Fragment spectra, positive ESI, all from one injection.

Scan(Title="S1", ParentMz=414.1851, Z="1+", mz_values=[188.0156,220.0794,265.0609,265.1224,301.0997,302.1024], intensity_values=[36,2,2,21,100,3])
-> Tentative formulas, best first: C22H28N3O3S+ (score 0.48, explains 79%). Retention time: 372 s.

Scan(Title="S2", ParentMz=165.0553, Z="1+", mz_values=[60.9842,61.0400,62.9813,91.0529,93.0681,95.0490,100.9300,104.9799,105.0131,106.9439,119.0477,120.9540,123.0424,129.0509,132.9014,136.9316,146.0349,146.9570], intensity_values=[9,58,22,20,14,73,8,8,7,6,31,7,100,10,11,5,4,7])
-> Ion formula C9H9O3+; adduct and structure open. This scan alone may not settle the call. Much of the strong signal is not assigned to this ion. Retention time: 172 s.

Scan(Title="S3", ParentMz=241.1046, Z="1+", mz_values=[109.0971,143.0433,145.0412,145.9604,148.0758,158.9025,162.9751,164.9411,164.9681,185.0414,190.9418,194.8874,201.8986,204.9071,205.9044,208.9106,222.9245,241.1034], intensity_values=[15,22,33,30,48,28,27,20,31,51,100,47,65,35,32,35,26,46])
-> Losses from the precursor: C4H8 to 185.0414. Retention time: 371 s.

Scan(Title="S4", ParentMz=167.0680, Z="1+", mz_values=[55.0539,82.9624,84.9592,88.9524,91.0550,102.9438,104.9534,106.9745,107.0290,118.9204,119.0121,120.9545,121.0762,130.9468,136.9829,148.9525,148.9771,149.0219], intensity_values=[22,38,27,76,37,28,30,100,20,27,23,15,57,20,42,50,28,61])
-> No annotation. Retention time: 387 s.

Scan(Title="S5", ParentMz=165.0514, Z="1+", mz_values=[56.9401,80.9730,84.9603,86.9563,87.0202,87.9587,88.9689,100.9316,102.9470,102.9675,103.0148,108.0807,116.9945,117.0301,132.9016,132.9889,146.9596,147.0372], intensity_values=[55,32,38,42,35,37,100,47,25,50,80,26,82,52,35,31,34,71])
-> No annotation. Retention time: 304 s.

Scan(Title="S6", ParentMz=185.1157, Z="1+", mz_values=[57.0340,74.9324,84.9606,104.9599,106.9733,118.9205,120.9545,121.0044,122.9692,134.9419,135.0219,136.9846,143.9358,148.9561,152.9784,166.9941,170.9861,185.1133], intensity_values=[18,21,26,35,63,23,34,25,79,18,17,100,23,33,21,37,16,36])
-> Unassigned. Retention time: 359 s.

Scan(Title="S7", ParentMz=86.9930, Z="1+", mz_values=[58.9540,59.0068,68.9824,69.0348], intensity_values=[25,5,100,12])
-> Likely inorganic or metal-containing ion. (p = 0.80). Retention time: 180 s.

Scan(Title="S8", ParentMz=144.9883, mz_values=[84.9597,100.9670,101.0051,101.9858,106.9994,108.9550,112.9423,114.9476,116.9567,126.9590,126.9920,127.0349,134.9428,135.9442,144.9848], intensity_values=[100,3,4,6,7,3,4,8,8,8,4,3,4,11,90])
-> Likely inorganic or metal-containing ion. (p = 0.80). Retention time: 354 s.

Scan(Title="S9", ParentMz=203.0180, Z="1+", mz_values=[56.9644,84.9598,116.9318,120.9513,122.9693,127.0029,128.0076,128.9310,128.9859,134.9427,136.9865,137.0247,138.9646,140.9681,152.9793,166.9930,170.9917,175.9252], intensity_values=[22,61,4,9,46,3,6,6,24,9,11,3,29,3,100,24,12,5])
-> Likely inorganic or metal-containing ion. (p = 0.80). Retention time: 389 s.

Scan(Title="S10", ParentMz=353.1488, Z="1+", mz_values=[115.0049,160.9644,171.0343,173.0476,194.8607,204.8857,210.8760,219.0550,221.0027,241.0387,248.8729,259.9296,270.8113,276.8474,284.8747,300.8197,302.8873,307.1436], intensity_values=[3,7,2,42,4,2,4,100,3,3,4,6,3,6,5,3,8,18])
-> Tentative formulas, best first: C20H21N2O4+ (score 0.19, explains 42%). Losses from the precursor: CH2O2 to 307.1436. Retention time: 308 s.

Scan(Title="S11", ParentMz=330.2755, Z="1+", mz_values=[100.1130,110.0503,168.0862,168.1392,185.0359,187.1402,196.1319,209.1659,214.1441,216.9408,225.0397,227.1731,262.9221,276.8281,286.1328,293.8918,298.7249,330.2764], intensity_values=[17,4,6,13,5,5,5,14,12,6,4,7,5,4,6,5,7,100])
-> Tentative formulas, best first: C17H36N3O3+ (score 0.37, explains 30%). Retention time: 348 s.

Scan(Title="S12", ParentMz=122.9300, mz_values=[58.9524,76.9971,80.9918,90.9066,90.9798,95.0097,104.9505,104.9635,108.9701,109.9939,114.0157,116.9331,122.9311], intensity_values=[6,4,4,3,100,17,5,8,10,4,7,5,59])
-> Likely inorganic or metal-containing ion. (p = 0.80). Retention time: 205 s.

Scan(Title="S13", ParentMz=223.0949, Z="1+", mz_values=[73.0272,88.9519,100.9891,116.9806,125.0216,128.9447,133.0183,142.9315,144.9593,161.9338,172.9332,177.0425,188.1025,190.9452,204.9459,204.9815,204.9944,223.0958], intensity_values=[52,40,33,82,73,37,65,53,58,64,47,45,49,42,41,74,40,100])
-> Ion formula probably C10H16NaO4+. Much of the strong signal is not assigned to this ion. Retention time: 313 s.

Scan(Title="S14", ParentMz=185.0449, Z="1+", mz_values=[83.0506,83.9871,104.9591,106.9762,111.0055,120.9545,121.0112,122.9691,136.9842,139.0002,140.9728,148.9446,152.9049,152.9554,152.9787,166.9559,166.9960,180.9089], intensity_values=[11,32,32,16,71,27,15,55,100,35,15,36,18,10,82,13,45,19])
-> Ion formula probably C8H9O5+. This ion alone may not settle the call. Much of the strong signal is not assigned to this ion. Retention time: 339 s.

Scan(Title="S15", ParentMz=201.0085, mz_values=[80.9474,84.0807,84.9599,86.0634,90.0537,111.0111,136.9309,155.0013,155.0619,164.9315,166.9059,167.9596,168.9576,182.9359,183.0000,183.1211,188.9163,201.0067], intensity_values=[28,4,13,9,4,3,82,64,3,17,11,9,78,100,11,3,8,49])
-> Likely inorganic or metal-containing ion. (p = 0.80). Retention time: 220 s.

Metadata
Organism: Mus musculus
Mass spectrometer: 6545 Q-TOF LC/MS
Study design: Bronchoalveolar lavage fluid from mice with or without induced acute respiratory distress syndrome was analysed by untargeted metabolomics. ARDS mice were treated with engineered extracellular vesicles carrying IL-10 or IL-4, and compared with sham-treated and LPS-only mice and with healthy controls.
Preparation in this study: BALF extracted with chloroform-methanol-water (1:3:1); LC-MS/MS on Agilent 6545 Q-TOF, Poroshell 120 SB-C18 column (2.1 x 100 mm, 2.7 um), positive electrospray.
Health: ARDS (acute respiratory distress syndrome)
Material: bronchoalveolar lavage fluid
Extract: chloroform-methanol-water (1:3:1)
Treatment: sham
Latitude and longitude as deposited: 40.00 N, 83.02 W
Data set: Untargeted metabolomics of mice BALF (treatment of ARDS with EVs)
Keywords: BALF, Mouse, ARDS, Lung inflammation, Extracellular vesicles
